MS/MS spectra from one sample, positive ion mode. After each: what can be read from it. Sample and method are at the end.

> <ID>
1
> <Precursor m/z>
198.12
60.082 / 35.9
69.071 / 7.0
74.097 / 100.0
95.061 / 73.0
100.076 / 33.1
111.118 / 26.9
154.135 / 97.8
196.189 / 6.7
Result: Unknown. RT = 2422 s

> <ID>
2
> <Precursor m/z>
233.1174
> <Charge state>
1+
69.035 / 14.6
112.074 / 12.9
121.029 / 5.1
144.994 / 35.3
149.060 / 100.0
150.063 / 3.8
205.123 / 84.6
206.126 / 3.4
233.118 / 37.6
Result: Small ions: 69.035 C4H5O+. RT = 2423 s

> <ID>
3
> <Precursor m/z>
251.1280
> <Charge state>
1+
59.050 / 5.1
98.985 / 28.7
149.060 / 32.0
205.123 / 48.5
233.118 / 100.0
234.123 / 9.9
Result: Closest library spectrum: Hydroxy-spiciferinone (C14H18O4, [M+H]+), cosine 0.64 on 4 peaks; too weak to name it. RT = 2424 s

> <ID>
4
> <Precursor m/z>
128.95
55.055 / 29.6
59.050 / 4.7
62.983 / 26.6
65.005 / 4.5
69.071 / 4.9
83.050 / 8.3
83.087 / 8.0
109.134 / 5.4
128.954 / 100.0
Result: Unknown. RT = 2424 s

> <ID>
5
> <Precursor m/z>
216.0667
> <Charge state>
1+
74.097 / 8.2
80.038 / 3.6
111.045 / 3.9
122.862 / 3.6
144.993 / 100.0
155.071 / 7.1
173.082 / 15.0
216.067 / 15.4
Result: Unknown. RT = 2424 s

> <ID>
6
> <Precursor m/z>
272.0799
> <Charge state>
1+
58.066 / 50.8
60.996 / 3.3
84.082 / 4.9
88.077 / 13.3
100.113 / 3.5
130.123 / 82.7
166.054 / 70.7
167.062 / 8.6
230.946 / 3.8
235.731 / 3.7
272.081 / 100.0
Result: Small ions: 88.077 C4H10NO+, 84.082 C5H10N+. RT = 2425 s

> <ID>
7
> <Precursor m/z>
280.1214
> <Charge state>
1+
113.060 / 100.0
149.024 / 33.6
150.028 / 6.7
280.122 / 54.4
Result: Small ions: 113.060 C6H9O2+. RT = 2425 s

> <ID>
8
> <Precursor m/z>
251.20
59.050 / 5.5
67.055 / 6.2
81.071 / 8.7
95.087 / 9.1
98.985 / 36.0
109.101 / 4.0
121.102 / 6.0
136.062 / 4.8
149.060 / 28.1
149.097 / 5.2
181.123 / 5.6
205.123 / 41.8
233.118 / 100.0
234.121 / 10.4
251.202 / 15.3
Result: Small ions: 149.097 C10H13O+, 121.102 C9H13+, 95.087 C7H11+, 81.071 C6H9+, 67.055 C5H7+. RT = 2425 s

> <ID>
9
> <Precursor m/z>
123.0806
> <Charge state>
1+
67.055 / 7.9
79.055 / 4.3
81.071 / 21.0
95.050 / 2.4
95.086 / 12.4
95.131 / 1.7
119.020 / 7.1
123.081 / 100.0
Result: Small ions: 95.086 C7H11+, 95.050 C6H7O+, 81.071 C6H9+, 79.055 C6H7+, 67.055 C5H7+. RT = 2428 s

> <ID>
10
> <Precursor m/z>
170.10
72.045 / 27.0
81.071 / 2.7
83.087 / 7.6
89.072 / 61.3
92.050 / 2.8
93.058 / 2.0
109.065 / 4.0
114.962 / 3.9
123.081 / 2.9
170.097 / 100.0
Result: Small ions: 83.087 C6H11+. RT = 2428 s

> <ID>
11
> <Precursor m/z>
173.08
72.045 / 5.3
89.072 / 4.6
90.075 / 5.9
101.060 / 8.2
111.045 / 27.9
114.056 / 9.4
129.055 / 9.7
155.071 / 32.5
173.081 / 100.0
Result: Small ions: 155.071 C8H11O3+, 114.056 C5H8NO2+, 111.045 C6H7O2+, 101.060 C5H9O2+. RT = 2429 s

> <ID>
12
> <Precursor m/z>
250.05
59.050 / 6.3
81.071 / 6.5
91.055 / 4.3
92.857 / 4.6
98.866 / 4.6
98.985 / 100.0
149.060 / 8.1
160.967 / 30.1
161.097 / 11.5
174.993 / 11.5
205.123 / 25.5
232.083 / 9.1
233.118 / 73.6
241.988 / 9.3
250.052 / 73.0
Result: Reads as inorganic or metal-containing ion. This scan alone may not settle the call. (p = 0.78). RT = 2429 s

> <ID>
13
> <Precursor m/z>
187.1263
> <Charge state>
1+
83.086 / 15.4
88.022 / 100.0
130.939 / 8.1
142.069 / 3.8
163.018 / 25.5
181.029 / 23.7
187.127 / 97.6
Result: Small ions: 83.086 C6H11+. RT = 2429 s

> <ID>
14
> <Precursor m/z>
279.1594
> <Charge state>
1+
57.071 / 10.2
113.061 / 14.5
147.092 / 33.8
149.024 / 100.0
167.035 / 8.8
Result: Small ions: 147.092 C9H11N2+, 113.061 C6H9O2+. RT = 2431 s

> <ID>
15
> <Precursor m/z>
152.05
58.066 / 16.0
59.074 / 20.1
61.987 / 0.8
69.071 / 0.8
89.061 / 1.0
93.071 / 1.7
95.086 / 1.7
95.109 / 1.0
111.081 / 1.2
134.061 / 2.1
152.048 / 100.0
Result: Not annotated. RT = 2433 s

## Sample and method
Organism or sample type: Microbacterium_sp
Instrument: Q Exactive
Preparation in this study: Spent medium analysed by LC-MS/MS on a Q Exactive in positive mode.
Sample: method: Q Exactive, positive mode, LC-MS/MS; material: spent medium; treatment: bacterial isolate incubation in plant exudates; strain: URHA0036
Data set: Avena isolates exudates uptake
Repository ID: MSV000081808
